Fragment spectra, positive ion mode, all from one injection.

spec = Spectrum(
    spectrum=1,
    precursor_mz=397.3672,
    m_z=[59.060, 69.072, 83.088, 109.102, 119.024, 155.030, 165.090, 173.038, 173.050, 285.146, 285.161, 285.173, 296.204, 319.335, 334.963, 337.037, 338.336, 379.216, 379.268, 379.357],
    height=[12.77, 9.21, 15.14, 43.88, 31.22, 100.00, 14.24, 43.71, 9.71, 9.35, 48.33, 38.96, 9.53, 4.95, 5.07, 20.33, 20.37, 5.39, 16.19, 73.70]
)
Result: Ion formula probably C25H49O3+. RT = 4.1 min

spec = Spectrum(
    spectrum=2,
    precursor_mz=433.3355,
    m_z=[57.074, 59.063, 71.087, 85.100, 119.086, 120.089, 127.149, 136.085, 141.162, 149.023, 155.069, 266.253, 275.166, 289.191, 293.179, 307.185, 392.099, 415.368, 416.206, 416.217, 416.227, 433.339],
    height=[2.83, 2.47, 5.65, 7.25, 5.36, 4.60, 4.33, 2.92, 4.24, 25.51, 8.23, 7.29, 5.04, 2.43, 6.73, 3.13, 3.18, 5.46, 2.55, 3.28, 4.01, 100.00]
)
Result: By mass alone: 119.086 C9H11+, 85.100 C6H13+. RT = 4.9 min

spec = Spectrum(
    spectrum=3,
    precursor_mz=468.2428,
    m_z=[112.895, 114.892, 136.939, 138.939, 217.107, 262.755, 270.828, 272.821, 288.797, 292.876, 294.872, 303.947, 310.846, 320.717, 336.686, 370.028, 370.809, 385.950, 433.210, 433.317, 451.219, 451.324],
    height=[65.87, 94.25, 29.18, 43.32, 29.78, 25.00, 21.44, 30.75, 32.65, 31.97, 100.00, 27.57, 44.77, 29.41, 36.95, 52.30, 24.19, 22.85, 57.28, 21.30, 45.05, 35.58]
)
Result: Ion formula probably C20H38NO11+. A better scan would help confirm this. Some main peaks are unassigned, so the spectrum may be mixed. RT = 0.4 min

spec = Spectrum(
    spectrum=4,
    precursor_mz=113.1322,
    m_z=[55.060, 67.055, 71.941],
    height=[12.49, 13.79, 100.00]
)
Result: Ion formula probably C8H17+. RT = 3.9 min

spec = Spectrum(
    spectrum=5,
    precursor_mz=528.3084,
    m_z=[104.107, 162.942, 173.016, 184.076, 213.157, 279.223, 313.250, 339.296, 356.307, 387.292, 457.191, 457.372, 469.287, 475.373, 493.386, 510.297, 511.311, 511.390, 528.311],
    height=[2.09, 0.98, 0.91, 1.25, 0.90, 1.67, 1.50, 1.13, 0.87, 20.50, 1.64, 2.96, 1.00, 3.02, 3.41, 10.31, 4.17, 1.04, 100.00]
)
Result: Ion formula probably C27H47NO7P+. RT = 1.6 min

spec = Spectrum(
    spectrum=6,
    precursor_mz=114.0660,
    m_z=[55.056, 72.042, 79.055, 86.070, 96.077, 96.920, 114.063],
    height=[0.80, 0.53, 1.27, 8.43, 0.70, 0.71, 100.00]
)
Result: Losses from the precursor: CO to 86.070. By mass alone: 86.070 C3H8N3+. RT = 0.4 min

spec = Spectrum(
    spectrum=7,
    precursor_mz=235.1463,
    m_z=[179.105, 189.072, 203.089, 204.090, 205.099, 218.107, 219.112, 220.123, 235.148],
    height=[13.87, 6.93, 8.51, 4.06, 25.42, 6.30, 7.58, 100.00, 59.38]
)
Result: Formula candidates: C11H24O3P+, score 0.38. RT = 1.9 min

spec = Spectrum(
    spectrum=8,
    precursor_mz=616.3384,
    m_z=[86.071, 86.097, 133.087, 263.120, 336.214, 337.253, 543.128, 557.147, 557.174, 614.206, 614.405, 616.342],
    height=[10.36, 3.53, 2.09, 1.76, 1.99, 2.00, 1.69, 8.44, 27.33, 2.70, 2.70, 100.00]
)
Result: By mass alone: 86.097 C5H12N+, 86.071 C3H8N3+. RT = 2.1 min

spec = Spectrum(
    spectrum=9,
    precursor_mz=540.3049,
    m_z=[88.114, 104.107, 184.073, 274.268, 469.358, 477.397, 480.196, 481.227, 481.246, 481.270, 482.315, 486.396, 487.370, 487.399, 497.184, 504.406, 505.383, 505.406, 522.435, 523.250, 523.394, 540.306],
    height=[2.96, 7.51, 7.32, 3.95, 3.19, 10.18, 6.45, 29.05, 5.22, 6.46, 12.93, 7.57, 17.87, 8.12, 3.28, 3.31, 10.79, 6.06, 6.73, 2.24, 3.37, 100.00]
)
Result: Ion formula probably C26H48NNaO7P+. This spectrum alone may not be enough to confirm it. RT = 1.2 min

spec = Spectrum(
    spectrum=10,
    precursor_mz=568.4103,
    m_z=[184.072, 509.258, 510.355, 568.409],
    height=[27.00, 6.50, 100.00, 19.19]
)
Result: Formula candidates: C34H54N3O4+, score 0.09. RT = 1.8 min

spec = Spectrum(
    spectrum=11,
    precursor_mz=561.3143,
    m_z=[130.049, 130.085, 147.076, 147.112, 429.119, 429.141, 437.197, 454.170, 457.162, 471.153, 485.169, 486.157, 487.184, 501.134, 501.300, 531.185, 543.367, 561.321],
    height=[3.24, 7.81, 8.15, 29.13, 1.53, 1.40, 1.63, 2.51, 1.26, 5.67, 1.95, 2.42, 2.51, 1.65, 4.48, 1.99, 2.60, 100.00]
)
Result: By mass alone: 147.112 C6H15N2O2+, 147.076 C5H11N2O3+, 130.049 C5H8NO3+. RT = 0.7 min

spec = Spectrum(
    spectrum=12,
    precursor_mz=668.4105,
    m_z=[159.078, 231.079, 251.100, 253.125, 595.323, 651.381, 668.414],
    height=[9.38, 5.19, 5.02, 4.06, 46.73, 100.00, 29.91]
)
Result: Formula candidates: C34H58N3O10+, score 0.34. Losses from the precursor: NH3 to 651.381. RT = 5.3 min

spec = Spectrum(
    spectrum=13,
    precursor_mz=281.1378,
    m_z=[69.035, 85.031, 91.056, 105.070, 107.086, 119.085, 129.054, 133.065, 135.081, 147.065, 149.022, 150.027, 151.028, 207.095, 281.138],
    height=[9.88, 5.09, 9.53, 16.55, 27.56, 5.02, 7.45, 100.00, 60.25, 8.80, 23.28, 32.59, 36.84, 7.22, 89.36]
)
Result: Ion formula C15H21O5+; adduct and structure open. A better scan would help confirm this. RT = 0.8 min.
Annotated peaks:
- 105.070 = C8H9+
- 107.086 = C8H11+
- 119.085 = C9H11+
- 129.054 = C6H9O3+
- 133.065 = C9H9O+
- 135.081 = C9H11O+
- 147.065 = C6H11O4+
- 149.022 = C8H5O3+
- 281.138 = C15H21O5+ precursor

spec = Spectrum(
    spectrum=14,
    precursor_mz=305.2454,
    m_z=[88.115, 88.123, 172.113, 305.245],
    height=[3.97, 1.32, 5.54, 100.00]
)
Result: Ion formula C18H34NaO2+; adduct and structure open. Another ion of the same compound would help confirm this. RT = 3.1 min

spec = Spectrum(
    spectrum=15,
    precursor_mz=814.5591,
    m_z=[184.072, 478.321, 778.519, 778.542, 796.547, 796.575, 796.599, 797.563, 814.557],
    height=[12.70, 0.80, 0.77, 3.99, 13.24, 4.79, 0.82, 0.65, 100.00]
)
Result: Ion formula probably C44H81NO10P+. Class: Glycerophospholipids. RT = 3.8 min.
Annotated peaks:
- 184.072 = C5H15NO4P+
- 796.547 = C44H79NO9P+
- 814.557 = C44H81NO10P+ precursor

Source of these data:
Method: reversed-phase LC-MS QTOF positive mode
Run type: pooled QC
Study: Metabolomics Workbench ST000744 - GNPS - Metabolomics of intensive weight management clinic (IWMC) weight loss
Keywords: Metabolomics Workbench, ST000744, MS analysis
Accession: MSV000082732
